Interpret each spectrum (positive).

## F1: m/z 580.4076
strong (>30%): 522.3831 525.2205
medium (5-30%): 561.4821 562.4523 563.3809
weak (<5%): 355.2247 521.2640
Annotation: Best ion formula, uncertain: C28H59N3O7P+. This scan alone may not settle the call. RT 7.9 min.

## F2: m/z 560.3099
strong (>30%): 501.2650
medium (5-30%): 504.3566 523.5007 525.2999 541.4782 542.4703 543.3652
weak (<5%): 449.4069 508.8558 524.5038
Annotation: The ion is C26H52KNO7P+. This scan alone may not settle the call. RT 7.9 min.

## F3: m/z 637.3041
strong (>30%): 525.1801 [C25H35O8P2+ (C8H16 lost)] 581.2420 [C29H43O8P2+ (C4H8 lost)]
medium (5-30%): 337.0233 [C11H15O8P2+] 393.0859 [C15H23O8P2+] 637.3051 [C33H51O8P2+ (precursor)]
weak (<5%): 469.1170 [C21H27O8P2+ (C12H24 lost)]
Annotation: Best ion formula, uncertain: C33H51O8P2+. This ion alone may not settle the call. Confidence 0.71. RT 7.9 min.

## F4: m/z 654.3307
strong (>30%): 184.0731 [C5H15NO4P+] 369.1818 [C19H30O5P+] 581.2416 [C29H43O8P2+ (C4H11N lost)] 598.2689 [C29H46NO8P2+ (C4H8 lost)] 637.3046 [C33H51O8P2+ (NH3 lost)] 654.3310 [C33H54NO8P2+ (precursor)]
medium (5-30%): 181.0251 [C5H10O5P+] 313.1193 [C15H22O5P+] 393.0853 [C15H23O8P2+] 525.1786 [C25H35O8P2+ (C8H19N lost)] 542.2067 [C25H38NO8P2+ (C8H16 lost)]
weak (<5%): 230.0932 469.1129
Annotation: Best ion formula, uncertain: C33H54NO8P2+. This scan alone may not settle the call. Confidence 0.78. RT 7.9 min.

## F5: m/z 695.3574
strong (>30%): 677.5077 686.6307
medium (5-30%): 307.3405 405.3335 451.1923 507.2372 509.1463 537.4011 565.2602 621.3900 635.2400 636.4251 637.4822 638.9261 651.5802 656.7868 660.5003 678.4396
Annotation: Best ion formula, uncertain: C35H57N2O8P2+. This ion alone may not settle the call. RT 7.9 min.

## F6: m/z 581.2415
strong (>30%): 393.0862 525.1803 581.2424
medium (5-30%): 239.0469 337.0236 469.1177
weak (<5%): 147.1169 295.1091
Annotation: Ranked ion formulas (unconfirmed): C29H43O8P2+ (100% of fragment height). Neutral losses: C4H8 to 525.1803. By mass alone: 147.1169 C11H15+. RT 8.0 min.

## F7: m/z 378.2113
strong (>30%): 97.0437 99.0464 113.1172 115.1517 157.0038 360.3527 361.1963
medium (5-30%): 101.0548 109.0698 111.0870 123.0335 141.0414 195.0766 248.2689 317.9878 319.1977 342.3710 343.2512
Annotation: Best ion formula, uncertain: C17H32NO8+. This scan alone may not settle the call. Some main peaks are unassigned, so the spectrum may be mixed. RT 8.1 min.

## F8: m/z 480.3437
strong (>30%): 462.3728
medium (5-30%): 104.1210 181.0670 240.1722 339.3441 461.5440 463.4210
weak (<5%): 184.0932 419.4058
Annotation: Best ion formula, uncertain: C24H51NO6P+. This scan alone may not settle the call. RT 8.2 min.

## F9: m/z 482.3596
strong (>30%): 104.1068 [C5H14NO+] 482.3598 [C24H53NO6P+ (precursor)]
medium (5-30%): 184.0733 [C5H15NO4P+]
weak (<5%): 124.9998 [C2H6O4P+]
Annotation: Probably LPC O-16:0, C24H52NO6P, as [M+H]+. Confidence 0.84. RT 8.2 min.

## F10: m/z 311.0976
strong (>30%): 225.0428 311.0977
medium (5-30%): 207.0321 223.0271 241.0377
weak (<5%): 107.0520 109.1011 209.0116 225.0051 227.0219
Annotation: Likely siloxane background ion. Confidence 0.95. RT 8.4 min.

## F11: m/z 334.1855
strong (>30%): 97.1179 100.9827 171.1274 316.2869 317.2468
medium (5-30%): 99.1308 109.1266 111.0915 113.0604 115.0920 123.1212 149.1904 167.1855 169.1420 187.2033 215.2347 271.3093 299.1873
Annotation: By mass alone: 113.0604 C6H9O2+, 111.0915 C6H11N2+. RT 8.5 min.

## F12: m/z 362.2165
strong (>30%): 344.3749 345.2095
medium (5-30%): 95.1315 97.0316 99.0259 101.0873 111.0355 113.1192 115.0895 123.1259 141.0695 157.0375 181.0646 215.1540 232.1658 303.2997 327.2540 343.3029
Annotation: The ion is C17H32NO7+. This scan alone may not settle the call. RT 8.5 min.

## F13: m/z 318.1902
strong (>30%): 97.0644 [C6H9O+] 99.0437 [C5H7O2+] 115.0751 [C6H11O2+] 157.0857 [C8H13O3+ (C7H15NO3 lost)]
medium (5-30%): 95.0853 [C7H11+] 101.0594 [C5H9O2+] 109.0647 [C7H9O+] 111.0440 [C6H7O2+] 113.0595 [C6H9O2+] 123.0803 [C8H11O+ (C7H17NO5 lost)] 125.0596 [C7H9O2+ (C8H19NO4 lost)] 141.0909 [C8H13O2+ (C7H15NO4 lost)] 145.0495 [C6H9O4+ (C9H19NO2 lost)] 169.0851 [C9H13O3+ (C6H15NO3 lost)]
weak (<5%): 109.1009 [C8H13+] 111.0802 127.0748 [C7H11O2+ (C8H17NO4 lost)] 153.0923
Annotation: Ion C15H28NO6+, likely [M+NH4]+ of C15H24O6; structure open. Confidence 0.87. RT 8.5 min.
Chance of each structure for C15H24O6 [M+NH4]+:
- CC=COC1C(C2COC(C)(C)O2)OC2OC(C)(C)OC21: 11%
- not listed: 89%

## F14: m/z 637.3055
strong (>30%): 525.1797 [C25H35O8P2+ (C8H16 lost)] 581.2418 [C29H43O8P2+ (C4H8 lost)] 637.3046 [C33H51O8P2+ (precursor)]
medium (5-30%): 337.0232 [C11H15O8P2+] 393.0859 [C15H23O8P2+]
weak (<5%): 469.1172 [C21H27O8P2+ (C12H24 lost)]
Annotation: Tentatively CC(C)(C)c1ccc(OP2(=O)OCC3(CO2)COP(=O)(Oc2ccc(C(C)(C)C)cc2C(C)(C)C)OC3)c(C(C)(C)C)c1 (C33H50O8P2, [M+H]+). This scan alone may not settle the call. Confidence 0.57. RT 8.5 min.
Chance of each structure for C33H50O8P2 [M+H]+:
- CC(C)(C)c1ccc(OP2(=O)OCC3(CO2)COP(=O)(Oc2ccc(C(C)(C)C)cc2C(C)(C)C)OC3)c(C(C)(C)C)c1: 57%
- not listed: 43%

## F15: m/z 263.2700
strong (>30%): 132.1382 [C7H18NO+ (C7H17NO lost)]
medium (5-30%): 95.0852 [C7H11+ (C7H24N2O2 lost)] 104.9920 109.1009 [C8H13+ (C6H22N2O2 lost)] 123.1166 [C9H15+ (C5H20N2O2 lost)] 245.1532 245.2261
weak (<5%): 121.1010 [C9H13+ (C5H22N2O2 lost)] 123.0802 135.1167 137.0959 137.1324 [C10H17+ (C4H18N2O2 lost)] 147.1170 149.1325 189.1639 217.1585 245.1168 245.1888
Annotation: Best ion formula, uncertain: C14H35N2O2+. Confidence 0.74. RT 8.5 min.

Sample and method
Acquired on: LTQ Velos ETD
Method: LC-MS/MS lipidomics, positive mode
Run type: pooled QC
Data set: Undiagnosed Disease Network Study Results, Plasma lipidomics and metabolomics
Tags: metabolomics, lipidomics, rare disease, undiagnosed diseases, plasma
